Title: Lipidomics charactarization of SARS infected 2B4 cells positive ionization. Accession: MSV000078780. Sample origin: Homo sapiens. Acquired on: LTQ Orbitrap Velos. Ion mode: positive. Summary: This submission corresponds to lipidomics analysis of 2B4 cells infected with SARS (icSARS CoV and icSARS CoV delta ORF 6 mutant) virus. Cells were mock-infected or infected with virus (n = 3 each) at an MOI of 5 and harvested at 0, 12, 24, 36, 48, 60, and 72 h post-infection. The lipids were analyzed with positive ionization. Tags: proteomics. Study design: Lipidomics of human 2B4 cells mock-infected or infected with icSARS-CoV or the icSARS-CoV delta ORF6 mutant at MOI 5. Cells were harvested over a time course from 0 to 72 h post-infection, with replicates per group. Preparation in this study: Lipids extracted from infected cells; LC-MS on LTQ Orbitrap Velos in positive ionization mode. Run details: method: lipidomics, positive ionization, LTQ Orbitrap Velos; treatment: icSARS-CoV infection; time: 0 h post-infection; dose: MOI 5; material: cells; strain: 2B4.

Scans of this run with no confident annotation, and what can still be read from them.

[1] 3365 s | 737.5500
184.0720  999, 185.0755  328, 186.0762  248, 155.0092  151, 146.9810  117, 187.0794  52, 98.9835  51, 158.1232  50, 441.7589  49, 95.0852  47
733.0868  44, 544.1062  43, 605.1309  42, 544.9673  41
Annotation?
Probably SM 37:5;O2, C42H77N2O6P, as [M+H]+. (p = 0.75).
Peaks: 95.0852 C7H11+; 98.9835 H4O4P+; 155.0092 C3H8O5P+; 184.0720 C5H15NO4P+

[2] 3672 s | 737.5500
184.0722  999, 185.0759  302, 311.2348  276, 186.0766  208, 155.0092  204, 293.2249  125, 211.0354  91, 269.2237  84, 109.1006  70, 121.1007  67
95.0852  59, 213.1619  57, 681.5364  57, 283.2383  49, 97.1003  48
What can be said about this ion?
Probably SM 37:5;O2, C42H77N2O6P, as [M+H]+. (p = 0.73).
Peaks: 95.0852 C7H11+; 97.1003 C7H13+; 109.1006 C8H13+; 121.1007 C9H13+; 155.0092 C3H8O5P+; 184.0722 C5H15NO4P+; 211.0354 C6H12O6P+; 213.1619 C16H21+; 269.2237 C20H29+; 293.2249 C22H29+; 311.2348 C22H31O+

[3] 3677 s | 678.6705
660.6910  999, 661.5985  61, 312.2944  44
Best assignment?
Composition C44H88NO3+; not identified further. A better scan would help confirm this. Some main peaks are unassigned, so the spectrum may be mixed.

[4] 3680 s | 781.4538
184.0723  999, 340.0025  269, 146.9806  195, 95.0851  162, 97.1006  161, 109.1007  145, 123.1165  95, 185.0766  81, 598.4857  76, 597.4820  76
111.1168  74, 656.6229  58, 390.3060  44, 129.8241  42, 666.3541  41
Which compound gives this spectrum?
Small ions: 123.1165 C9H15+, 111.1168 C8H15+, 109.1007 C8H13+, 97.1006 C7H13+, 95.0851 C7H11+. No confident formula. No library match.

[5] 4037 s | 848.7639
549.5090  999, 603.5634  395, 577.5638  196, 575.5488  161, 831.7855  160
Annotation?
Composition C53H102NO6+; not identified further. Class: Glycerolipids. A better scan would help confirm this. (p = 0.98)

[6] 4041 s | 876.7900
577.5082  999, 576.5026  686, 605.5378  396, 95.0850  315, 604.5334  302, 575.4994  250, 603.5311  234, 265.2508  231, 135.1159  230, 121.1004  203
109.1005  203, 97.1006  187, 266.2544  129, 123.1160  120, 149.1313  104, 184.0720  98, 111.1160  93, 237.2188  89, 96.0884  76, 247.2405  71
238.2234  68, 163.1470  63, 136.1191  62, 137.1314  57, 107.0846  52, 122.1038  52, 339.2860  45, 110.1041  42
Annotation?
Composition C55H106NO6+; not identified further. A better scan would help confirm this.

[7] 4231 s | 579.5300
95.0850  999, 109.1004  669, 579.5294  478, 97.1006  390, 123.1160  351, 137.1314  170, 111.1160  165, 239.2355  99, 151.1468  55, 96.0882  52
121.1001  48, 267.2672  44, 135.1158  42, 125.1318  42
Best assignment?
Best ion formula, uncertain: C37H71O4+.
Peaks: 95.0850 C7H11+; 97.1006 C7H13+; 109.1004 C8H13+; 111.1160 C8H15+; 121.1001 C9H13+; 123.1160 C9H15+; 125.1318 C9H17+; 135.1158 C10H15+; 137.1314 C10H17+; 151.1468 C11H19+; 239.2355 C16H31O+; 267.2672 C18H35O+; 579.5294 C37H71O4+ precursor

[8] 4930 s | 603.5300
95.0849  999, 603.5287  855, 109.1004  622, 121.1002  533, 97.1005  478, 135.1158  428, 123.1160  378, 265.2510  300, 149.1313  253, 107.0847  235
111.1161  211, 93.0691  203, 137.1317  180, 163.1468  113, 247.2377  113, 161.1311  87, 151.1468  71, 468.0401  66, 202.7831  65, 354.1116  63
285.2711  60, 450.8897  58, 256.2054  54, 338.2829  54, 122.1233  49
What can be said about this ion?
Ion C39H71O4+, likely [M+H-H2O]+ of C39H72O5; structure open. Class: Glycerolipids. (p = 0.87).
Peaks: 93.0691 C7H9+; 95.0849 C7H11+; 97.1005 C7H13+; 107.0847 C8H11+; 109.1004 C8H13+; 111.1161 C8H15+; 121.1002 C9H13+; 123.1160 C9H15+; 135.1158 C10H15+; 137.1317 C10H17+; 149.1313 C11H17+; 151.1468 C11H19+; 161.1311 C12H17+; 163.1468 C12H19+; 265.2510 C18H33O+; 603.5287 C39H71O4+ precursor
